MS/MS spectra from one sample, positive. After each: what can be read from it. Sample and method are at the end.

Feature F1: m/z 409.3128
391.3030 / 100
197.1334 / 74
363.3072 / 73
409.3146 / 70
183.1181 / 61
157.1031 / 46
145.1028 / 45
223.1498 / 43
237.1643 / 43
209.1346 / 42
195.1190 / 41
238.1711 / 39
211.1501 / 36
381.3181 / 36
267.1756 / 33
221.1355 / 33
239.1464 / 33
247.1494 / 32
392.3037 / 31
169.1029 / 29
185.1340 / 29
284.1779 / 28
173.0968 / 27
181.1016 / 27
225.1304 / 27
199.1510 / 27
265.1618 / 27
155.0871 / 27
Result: Neutral losses: H2O to 391.3030, CO to 381.3181, CH2O2 to 363.3072. No confident formula. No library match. RT 8.0 min.

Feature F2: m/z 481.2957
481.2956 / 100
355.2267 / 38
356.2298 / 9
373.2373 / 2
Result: Ion C28H42NaO5+, likely [M+Na]+ of C28H42O5; structure open. (p = 0.79). RT 8.0 min.
Structure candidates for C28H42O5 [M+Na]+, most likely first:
  Chaxine B, CC(C)C(C)C=CC(C)C1CCC2C(=CC(=O)OC3(C)CCC(O)CC3=O)C(=O)CCC21C: 0.30
  CC(C)C(C)C=CC(C)C1CCC2C(=CC(=O)OC3CCC(C)(O)C(=O)C3)C(=O)CCC21C: 0.03
  none of these: 0.67

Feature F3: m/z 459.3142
315.2341 / 100 "C21H31O2+"
149.1334 / 75 "C11H17+"
191.1082 / 30 "C12H15O2+"
219.2126 / 28 "C16H27+"
316.2376 / 24
245.1559 / 22
147.1178 / 15 "C11H15+"
163.1493 / 15 "C12H19+"
107.0861 / 12 "C8H11+"
135.1177 / 11 "C10H15+"
121.1016 / 11 "C9H13+"
231.1397 / 9 "C15H19O2+"
93.0707 / 8 "C7H9+"
199.1494 / 8 "C15H19+"
173.0973 / 8 "C12H13O+"
125.1329 / 8 "C9H17+"
95.0862 / 8 "C7H11+"
145.1020 / 8 "C11H13+"
150.1369 / 8
227.1445 / 7 "C16H19O+"
185.1342 / 6
220.2162 / 5
333.2454 / 5
123.1173 / 5 "C9H15+"
83.0861 / 5 "C6H11+"
131.0864 / 5 "C10H11+"
192.1111 / 4
69.0712 / 4
Result: Ion C28H43O5+, likely [M+H]+ of C28H42O5; structure open. (p = 0.84). RT 8.0 min.
Structure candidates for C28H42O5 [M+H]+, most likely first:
  Chaxine B, CC(C)C(C)C=CC(C)C1CCC2C(=CC(=O)OC3(C)CCC(O)CC3=O)C(=O)CCC21C: 0.19
  none of these: 0.81

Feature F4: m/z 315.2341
315.2340 / 100 "precursor"
149.1343 / 53
107.0866 / 45 "C8H11+"
93.0704 / 38 "C7H9+"
119.0857 / 36 "C9H11+"
147.1181 / 31 "C11H15+"
121.1023 / 29 "C9H13+"
296.3321 / 26
131.0856 / 23 "C10H11+"
143.0863 / 21 "C11H11+"
69.0709 / 19 "C5H9+"
95.0878 / 18
105.0707 / 18 "C8H9+"
145.1019 / 17 "C11H13+"
157.1042 / 17
133.1011 / 16 "C10H13+"
149.0611 / 15 "C9H9O2+"
171.0832 / 14
199.1497 / 14 "C15H19+"
91.0549 / 12 "C7H7+"
185.1342 / 12
163.0758 / 12 "C10H11O2+"
133.0659 / 12 "C9H9O+"
123.1166 / 12 "C9H15+"
109.1027 / 11
135.1186 / 11
297.3393 / 11
171.1169 / 11 "C13H15+"
Result: Ion formula C21H31O2+; adduct and structure open. (p = 0.99). RT 8.1 min.

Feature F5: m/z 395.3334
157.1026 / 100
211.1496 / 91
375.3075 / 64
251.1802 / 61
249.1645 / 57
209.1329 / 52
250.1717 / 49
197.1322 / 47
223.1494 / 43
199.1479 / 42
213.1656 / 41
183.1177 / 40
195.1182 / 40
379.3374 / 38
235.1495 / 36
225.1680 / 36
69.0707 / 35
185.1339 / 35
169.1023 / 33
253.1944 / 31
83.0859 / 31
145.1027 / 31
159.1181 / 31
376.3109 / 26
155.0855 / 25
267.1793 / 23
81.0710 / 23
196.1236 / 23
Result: Small ions: 169.1023 C13H13+, 159.1181 C12H15+, 155.0855 C12H11+, 83.0859 C6H11+, 81.0710 C6H9+, 69.0707 C5H9+. No confident formula. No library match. RT 8.1 min.

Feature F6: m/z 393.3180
375.3074 / 100 "C28H39+"
249.1654 / 38 "C19H21+"
250.1721 / 31 "C19H22+•"
376.3104 / 29
235.1500 / 12 "C18H19+"
251.1781 / 11
223.1504 / 11
157.1024 / 9 "C12H13+"
225.1653 / 8 "C17H21+"
211.1491 / 8 "C16H19+"
209.1330 / 8 "C16H17+"
197.1343 / 7
195.1176 / 6 "C15H15+"
183.1182 / 5 "C14H15+"
83.0865 / 5 "C6H11+"
69.0710 / 4 "C5H9+"
377.3177 / 4
81.0700 / 4
172.1132 / 4
221.1339 / 4
237.1642 / 4
185.1331 / 3
Result: Ion formula probably C28H41O+. (p = 0.78). RT 8.2 min.

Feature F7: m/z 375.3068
375.3069 / 100 "precursor"
249.1658 / 48 "C19H21+"
250.1723 / 46 "C19H22+•"
235.1501 / 20
157.1024 / 16 "C12H13+"
251.1787 / 11
225.1658 / 10
223.1495 / 9 "C17H19+"
197.1333 / 9 "C15H17+"
183.1156 / 8
195.1171 / 8 "C15H15+"
209.1330 / 7 "C16H17+"
234.1426 / 6
236.1538 / 5
95.0871 / 5
207.1194 / 4
226.1665 / 4
196.1247 / 4
224.1534 / 4
159.1188 / 3
237.1651 / 3 "C18H21+"
211.1478 / 3 "C16H19+"
220.1244 / 3
179.0868 / 3 "C14H11+"
83.0869 / 3
208.1240 / 2
184.1271 / 2
158.1048 / 2
Result: Ion formula probably C28H39+. Another ion of the same compound would help confirm this. (p = 0.68). RT 8.2 min.

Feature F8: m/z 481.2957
481.2950 / 100 "precursor"
355.2271 / 64
356.2299 / 18
439.3223 / 3
373.2352 / 3 "C21H34NaO4+"
357.2351 / 2
Result: Ion C28H42NaO5+, likely [M+Na]+ of C28H42O5; structure open. Likely class: Prenol lipids. (p = 0.83). RT 8.2 min.
Structure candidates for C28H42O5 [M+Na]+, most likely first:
  Chaxine B, CC(C)C(C)C=CC(C)C1CCC2C(=CC(=O)OC3(C)CCC(O)CC3=O)C(=O)CCC21C: 0.30
  CC(C)C(C)C=CC(C)C1CCC2C(=CC(=O)OC3CCC(C)(O)C(=O)C3)C(=O)CCC21C: 0.05
  none of these: 0.65

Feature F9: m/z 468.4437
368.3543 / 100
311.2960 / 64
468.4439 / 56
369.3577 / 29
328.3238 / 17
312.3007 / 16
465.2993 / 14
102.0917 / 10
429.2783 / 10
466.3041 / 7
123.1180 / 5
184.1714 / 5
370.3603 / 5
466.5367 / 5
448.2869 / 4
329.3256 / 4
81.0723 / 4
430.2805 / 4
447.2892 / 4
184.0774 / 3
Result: Tentative formulas, best first: C29H58NO3+ (41% of fragment height). Top candidate: [M+H]+ of C29H57NO3. If C29H58NO3+: main product ions: 368.3543 C23H46NO2+, 311.2960 C20H39O2+, 123.1180 C9H15+, 102.0917 C5H12NO+. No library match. RT 8.2 min.

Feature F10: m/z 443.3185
283.1711 / 100 "C19H23O2+"
187.0764 / 78 "C12H11O2+"
281.1558 / 60
407.2974 / 46 "C28H39O2+"
175.0768 / 43 "C11H11O2+"
189.0927 / 33
149.1340 / 31
227.1083 / 28 "C15H15O2+"
241.1240 / 27 "C16H17O2+"
159.1179 / 26 "C12H15+"
157.0657 / 25 "C11H9O+"
107.0862 / 24 "C8H11+"
69.0709 / 24 "C5H9+"
171.0818 / 23 "C12H11O+"
163.1502 / 23
177.0930 / 22
425.3082 / 22 "C28H41O3+"
284.1752 / 20
147.1182 / 20 "C11H15+"
282.1606 / 19
83.0867 / 19 "C6H11+"
191.1066 / 19 "C12H15O2+"
135.1185 / 18
109.1013 / 18 "C8H13+"
379.3015 / 17 "C27H39O+"
408.3000 / 17
229.1241 / 16 "C15H17O2+"
337.2169 / 16
Result: Ion C28H43O4+, likely [M+H]+ of C28H42O4; structure open. (p = 0.81). RT 8.2 min.

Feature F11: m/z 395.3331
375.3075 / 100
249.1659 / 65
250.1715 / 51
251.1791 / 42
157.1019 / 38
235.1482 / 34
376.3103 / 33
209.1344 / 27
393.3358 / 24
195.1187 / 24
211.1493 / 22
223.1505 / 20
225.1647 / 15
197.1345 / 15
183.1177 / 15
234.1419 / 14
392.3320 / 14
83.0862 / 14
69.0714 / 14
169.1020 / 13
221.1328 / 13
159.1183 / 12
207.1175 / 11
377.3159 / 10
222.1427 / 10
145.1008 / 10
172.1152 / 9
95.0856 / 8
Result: Small ions: 169.1020 C13H13+, 157.1019 C12H13+, 145.1008 C11H13+, 95.0856 C7H11+, 83.0862 C6H11+. No confident formula. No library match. RT 8.2 min.

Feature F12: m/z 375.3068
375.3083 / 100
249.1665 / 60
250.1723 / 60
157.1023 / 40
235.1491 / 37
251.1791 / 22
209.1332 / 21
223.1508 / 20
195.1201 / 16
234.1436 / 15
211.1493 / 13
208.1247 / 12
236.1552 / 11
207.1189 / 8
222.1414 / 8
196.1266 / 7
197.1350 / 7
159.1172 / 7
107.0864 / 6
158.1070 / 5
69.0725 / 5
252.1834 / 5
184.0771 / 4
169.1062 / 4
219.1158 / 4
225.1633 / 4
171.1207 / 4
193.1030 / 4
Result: Small ions: 159.1172 C12H15+, 157.1023 C12H13+, 107.0864 C8H11+. No confident formula. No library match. RT 8.3 min.

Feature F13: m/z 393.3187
375.3065 / 100 "C28H39+"
249.1657 / 100 "C19H21+"
250.1731 / 75 "C19H22+•"
251.1805 / 60 "C19H23+"
157.1022 / 46 "C12H13+"
223.1490 / 40 "C17H19+"
235.1501 / 40
172.1137 / 39
195.1178 / 37 "C15H15+"
209.1358 / 31
211.1493 / 30 "C16H19+"
376.3115 / 29
183.1193 / 26
197.1333 / 23 "C15H17+"
208.1237 / 23
234.1425 / 20
69.0712 / 20
221.1320 / 18 "C17H17+"
207.1197 / 15
253.1920 / 14
252.1811 / 14
158.1052 / 14
185.1338 / 14 "C14H17+"
236.1559 / 14
181.1010 / 13 "C14H13+"
267.1777 / 13
159.1179 / 12 "C12H15+"
210.1376 / 12
Result: Ion formula probably C28H41O+. (p = 0.86). RT 8.3 min.

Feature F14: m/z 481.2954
355.2266 / 100
481.2946 / 51 "precursor"
357.2424 / 36
356.2276 / 24
453.3710 / 14
465.2962 / 6
479.2807 / 5
373.2360 / 5 "C21H34NaO4+"
317.2477 / 5
184.0726 / 4
318.2526 / 4
454.3768 / 3
438.2997 / 3
358.2424 / 3
Result: Ion C28H42NaO5+, likely [M+Na]+ of C28H42O5; structure open. Likely class: Prenol lipids. (p = 0.81). RT 8.3 min.
Structure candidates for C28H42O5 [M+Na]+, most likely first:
  Chaxine B, CC(C)C(C)C=CC(C)C1CCC2C(=CC(=O)OC3(C)CCC(O)CC3=O)C(=O)CCC21C: 0.41
  CC(C)C(C)C=CC(C)C1CCC2C(=CC(=O)OC3CCC(C)(O)C(=O)C3)C(=O)CCC21C: 0.04
  none of these: 0.55

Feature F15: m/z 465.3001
447.2891 / 100 "C28H40NaO3+"
463.2842 / 37
429.2770 / 33
448.2939 / 31
465.2986 / 28 "precursor"
368.3532 / 16
311.2981 / 15
152.0722 / 13
355.2256 / 12 "C21H32NaO3+"
430.2810 / 9
369.3522 / 6
449.2899 / 5
184.0755 / 5
318.2589 / 4
463.3434 / 4
462.3035 / 4
135.1150 / 3
145.1018 / 3
328.3241 / 3
Result: Ion formula probably C28H42NaO4+. Another ion of the same compound would help confirm this. (p = 0.82). RT 8.3 min.

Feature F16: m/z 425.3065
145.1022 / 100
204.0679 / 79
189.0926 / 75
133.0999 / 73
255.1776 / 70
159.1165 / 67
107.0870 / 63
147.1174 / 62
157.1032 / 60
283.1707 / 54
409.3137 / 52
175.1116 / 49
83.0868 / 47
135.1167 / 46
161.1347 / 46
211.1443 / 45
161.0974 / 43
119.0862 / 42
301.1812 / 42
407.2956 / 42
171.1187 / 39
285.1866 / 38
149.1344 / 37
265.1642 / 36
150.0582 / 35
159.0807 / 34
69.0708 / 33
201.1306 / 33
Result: Ion formula C28H41O3+; adduct and structure open. RT 8.3 min.

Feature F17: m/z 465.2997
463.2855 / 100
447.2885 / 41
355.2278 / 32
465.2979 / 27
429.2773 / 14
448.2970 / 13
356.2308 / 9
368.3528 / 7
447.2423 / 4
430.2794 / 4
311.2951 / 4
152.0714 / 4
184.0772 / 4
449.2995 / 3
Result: Neutral losses: H2O to 447.2885, 2 H2O to 429.2773. Tentative formulas, best first: C22H45N2O6S+ (74% of fragment height). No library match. RT 8.3 min.

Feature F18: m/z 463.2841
463.2836 / 100 "precursor"
355.2272 / 32
447.2882 / 13
356.2299 / 7
429.2782 / 5
184.0733 / 2
448.2938 / 2
317.2508 / 2
373.2381 / 2 "C23H33O4+"
357.2293 / 2
152.0712 / 1
412.2957 / 1
418.3119 / 1
415.3090 / 1
416.2974 / 1
134.0633 / 1
Result: Ion C28H40NaO4+, likely [M+Na]+ of C28H40O4; structure open. (p = 0.71). RT 8.3 min.
Structure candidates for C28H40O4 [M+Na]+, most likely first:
  Jiangxienone, CC(C)C(C)C=CC(C)C1CCC2C(=CC(=O)OC3(C)CCC=CC3=O)C(=O)CCC21C: 0.48
  none of these: 0.52

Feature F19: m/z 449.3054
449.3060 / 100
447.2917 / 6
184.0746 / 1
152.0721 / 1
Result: Ion formula C28H42NaO3+; adduct and structure open. Another ion of the same compound would help confirm this. RT 8.4 min.

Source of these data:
Source given for the study: food metagenome
Acquired on: maXis
Preparation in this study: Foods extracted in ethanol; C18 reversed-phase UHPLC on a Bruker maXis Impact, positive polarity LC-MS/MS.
Sample: extract: ethanol; method: C18 RP-UHPLC, positive mode, maXis Impact; material: food; dose: 1x dilution
Project: FOOD Project - Plate 1
MassIVE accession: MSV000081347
